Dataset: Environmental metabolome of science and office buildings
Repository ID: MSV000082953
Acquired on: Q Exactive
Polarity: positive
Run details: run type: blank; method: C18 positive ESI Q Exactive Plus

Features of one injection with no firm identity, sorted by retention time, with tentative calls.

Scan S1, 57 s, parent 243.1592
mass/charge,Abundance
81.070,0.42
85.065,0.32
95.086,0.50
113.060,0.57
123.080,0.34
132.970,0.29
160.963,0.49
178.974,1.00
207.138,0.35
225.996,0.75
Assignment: Ion formula C13H23O4+; adduct and structure open. This ion alone may not settle the call.

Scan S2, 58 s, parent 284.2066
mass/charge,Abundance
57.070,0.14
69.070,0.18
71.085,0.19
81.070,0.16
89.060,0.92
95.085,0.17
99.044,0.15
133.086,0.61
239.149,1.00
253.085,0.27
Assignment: Likely formula C12H26O6 ([M+NH4]+, ion C12H30NO6+).
Peak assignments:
  239.149: C10H23O6+
  133.086: C6H13O3+
  99.044: C5H7O2+
  95.085: C7H11+
  89.060: C4H9O2+
  81.070: C6H9+
  71.085: C5H11+
  69.070: C5H9+
  57.070: C4H9+

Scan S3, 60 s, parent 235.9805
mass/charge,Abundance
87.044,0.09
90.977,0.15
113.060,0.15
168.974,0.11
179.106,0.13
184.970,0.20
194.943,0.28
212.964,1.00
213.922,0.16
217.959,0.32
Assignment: Likely inorganic or metal-containing ion.

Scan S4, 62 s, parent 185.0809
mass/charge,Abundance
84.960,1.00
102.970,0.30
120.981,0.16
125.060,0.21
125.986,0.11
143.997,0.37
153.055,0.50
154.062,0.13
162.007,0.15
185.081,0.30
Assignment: Likely formula C9H12O4 ([M+H]+, ion C9H13O4+). Much of the strong signal is not assigned to this ion.

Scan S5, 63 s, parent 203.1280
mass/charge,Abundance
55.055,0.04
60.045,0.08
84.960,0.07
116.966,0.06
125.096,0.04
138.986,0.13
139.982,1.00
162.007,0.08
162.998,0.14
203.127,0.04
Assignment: Ion formula C10H19O4+; adduct and structure open. This scan alone may not settle the call. Much of the strong signal is not assigned to this ion.

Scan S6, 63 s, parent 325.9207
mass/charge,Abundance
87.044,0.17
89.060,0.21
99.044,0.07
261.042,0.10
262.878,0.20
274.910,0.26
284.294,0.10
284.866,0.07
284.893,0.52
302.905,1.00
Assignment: Likely inorganic or metal-containing ion.

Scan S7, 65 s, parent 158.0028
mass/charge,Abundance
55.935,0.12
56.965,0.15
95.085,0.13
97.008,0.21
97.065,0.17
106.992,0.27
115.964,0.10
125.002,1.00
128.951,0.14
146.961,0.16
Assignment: No annotation.

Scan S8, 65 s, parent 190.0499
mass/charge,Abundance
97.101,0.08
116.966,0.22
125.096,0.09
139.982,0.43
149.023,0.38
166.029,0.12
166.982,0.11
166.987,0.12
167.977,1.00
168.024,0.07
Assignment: Best ion formula, uncertain: C10H8NO3+. This ion alone may not settle the call. Much of the strong signal is not assigned to this ion.

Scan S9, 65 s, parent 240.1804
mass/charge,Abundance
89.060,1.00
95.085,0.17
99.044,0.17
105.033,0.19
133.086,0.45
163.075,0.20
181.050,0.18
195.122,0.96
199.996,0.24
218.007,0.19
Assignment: Likely formula C10H22O5 ([M+NH4]+, ion C10H26NO5+). This scan alone may not settle the call.
Peak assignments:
  195.122: C8H19O5+
  99.044: C5H7O2+
  95.085: C7H11+
  89.060: C4H9O2+

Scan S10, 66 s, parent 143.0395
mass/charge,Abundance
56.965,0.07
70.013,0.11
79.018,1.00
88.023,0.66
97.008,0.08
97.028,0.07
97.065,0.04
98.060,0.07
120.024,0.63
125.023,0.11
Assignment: Small ions: 98.060 C5H8NO+.

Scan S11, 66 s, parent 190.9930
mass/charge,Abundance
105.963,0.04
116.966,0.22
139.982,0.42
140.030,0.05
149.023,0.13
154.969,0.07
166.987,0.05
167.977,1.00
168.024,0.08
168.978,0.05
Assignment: Likely inorganic or metal-containing ion.

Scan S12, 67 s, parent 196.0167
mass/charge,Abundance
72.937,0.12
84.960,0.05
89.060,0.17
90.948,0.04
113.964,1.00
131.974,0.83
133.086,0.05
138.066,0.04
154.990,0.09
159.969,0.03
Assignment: Probably not a sample metabolite as such: iron adduct ion, FeC6H10N3O+.

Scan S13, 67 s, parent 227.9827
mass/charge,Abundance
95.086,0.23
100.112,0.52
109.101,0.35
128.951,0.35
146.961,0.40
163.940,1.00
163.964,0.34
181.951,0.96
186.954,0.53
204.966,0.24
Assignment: Probably not a sample metabolite as such: iron adduct ion, FeC6H8N2O4+.

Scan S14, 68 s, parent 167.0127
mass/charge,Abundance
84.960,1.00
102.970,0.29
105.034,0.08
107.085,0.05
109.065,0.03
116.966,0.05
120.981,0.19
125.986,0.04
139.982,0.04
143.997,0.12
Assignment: Likely inorganic or metal-containing ion.

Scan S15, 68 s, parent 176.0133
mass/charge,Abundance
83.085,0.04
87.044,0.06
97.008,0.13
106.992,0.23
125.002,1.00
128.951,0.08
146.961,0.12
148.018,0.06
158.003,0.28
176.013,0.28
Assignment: Losses from the precursor: H2O to 158.003.

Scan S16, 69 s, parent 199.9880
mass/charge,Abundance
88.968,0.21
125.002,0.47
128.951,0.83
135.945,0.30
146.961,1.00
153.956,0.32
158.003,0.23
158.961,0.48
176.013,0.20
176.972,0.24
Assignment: Probably not a sample metabolite as such: iron adduct ion, FeC5H8N2O3+.

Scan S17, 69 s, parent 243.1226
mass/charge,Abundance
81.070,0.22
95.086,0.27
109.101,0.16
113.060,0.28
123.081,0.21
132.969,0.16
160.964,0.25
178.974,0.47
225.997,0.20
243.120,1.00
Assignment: Losses from the precursor: C6H10O5 to 81.070. Small ions: 123.081 C8H11O+, 113.060 C6H9O2+, 109.101 C8H13+, 95.086 C7H11+, 81.070 C6H9+.

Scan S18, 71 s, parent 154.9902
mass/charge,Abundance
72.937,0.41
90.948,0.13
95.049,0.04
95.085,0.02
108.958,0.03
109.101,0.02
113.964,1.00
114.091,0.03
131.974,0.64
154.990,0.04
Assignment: Likely inorganic or metal-containing ion.

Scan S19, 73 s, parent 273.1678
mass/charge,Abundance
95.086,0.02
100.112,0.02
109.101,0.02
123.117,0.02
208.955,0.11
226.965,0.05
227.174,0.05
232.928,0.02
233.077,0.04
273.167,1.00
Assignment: Small ions: 123.117 C9H15+, 109.101 C8H13+, 100.112 C6H14N+, 95.086 C7H11+.

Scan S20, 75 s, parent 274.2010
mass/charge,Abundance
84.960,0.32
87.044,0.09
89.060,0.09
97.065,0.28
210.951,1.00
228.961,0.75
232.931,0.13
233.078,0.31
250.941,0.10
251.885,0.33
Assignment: Ion formula C14H28NO4+; adduct and structure open. This scan alone may not settle the call. Much of the strong signal is not assigned to this ion.

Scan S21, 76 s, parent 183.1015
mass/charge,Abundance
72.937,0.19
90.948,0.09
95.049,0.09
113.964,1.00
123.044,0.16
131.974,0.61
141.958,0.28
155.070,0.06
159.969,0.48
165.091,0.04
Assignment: Likely formula C10H14O3 ([M+H]+, ion C10H15O3+). Much of the strong signal is not assigned to this ion.

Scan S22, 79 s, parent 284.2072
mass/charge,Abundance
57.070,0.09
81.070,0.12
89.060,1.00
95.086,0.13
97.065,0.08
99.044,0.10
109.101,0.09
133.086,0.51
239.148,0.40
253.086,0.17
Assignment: Likely formula C12H26O6 ([M+NH4]+, ion C12H30NO6+).
Peak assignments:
  239.148: C10H23O6+
  133.086: C6H13O3+
  109.101: C8H13+
  99.044: C5H7O2+
  97.065: C6H9O+
  95.086: C7H11+
  89.060: C4H9O2+
  81.070: C6H9+
  57.070: C4H9+

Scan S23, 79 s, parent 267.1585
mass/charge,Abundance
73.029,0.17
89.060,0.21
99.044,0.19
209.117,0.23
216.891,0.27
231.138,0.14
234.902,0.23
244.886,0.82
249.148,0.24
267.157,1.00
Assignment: Losses from the precursor: H2O to 249.148, 2 H2O to 231.138. Small ions: 99.044 C5H7O2+, 89.060 C4H9O2+, 73.029 C3H5O2+. Possible markers: 89.060 (polyethylene glycol unit).

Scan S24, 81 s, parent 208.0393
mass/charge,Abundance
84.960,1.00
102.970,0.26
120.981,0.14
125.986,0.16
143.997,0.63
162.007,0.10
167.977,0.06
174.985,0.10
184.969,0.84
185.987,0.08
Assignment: Probably not a sample metabolite as such: calcium adduct ion, CaC7H10N3O2+.

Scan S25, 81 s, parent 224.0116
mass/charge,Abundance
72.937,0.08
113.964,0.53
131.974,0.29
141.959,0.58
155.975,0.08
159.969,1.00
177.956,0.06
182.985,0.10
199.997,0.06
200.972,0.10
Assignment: Likely inorganic or metal-containing ion.

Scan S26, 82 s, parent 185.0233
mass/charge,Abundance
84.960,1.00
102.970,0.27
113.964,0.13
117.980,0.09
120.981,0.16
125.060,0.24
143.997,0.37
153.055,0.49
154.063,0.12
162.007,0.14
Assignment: Not annotated.

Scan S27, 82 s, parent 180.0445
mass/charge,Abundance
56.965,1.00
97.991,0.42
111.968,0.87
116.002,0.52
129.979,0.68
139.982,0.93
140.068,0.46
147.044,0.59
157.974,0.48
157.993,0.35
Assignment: Best ion formula, uncertain: C12H6NO+. May be an in-source fragment. Much of the strong signal is not assigned to this ion.

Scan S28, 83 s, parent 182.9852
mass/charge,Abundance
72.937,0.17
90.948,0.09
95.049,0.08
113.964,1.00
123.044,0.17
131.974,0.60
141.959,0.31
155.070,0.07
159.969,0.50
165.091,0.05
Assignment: Likely inorganic or metal-containing ion.

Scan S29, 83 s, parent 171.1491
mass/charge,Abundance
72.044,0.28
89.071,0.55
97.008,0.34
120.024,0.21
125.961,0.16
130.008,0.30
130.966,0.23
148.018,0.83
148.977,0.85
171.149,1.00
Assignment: Ion formula C9H19N2O+; adduct and structure open. This scan alone may not settle the call. Much of the strong signal is not assigned to this ion.

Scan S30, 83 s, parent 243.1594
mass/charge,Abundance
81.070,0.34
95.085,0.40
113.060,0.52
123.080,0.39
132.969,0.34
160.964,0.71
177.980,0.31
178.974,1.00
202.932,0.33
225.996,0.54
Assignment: Ion formula C13H23O4+; adduct and structure open. This scan alone may not settle the call.

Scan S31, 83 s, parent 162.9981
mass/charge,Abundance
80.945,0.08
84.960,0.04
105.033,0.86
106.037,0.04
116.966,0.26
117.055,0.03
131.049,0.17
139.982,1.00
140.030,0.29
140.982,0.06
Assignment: Likely inorganic or metal-containing ion. This scan alone may not settle the call.

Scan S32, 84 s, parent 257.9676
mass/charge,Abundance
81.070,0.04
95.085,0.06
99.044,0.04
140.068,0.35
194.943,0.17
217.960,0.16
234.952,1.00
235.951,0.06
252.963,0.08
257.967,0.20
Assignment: Likely inorganic or metal-containing ion. This scan alone may not settle the call.

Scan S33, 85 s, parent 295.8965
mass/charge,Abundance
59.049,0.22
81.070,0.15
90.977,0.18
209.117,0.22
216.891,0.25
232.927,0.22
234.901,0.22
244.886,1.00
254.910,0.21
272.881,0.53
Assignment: Likely inorganic or metal-containing ion.

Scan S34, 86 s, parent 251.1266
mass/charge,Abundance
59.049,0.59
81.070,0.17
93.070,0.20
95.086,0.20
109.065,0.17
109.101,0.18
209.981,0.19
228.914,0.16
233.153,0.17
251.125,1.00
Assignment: Small ions: 109.101 C8H13+, 109.065 C7H9O+, 95.086 C7H11+, 93.070 C7H9+, 81.070 C6H9+, 59.049 C3H7O+.
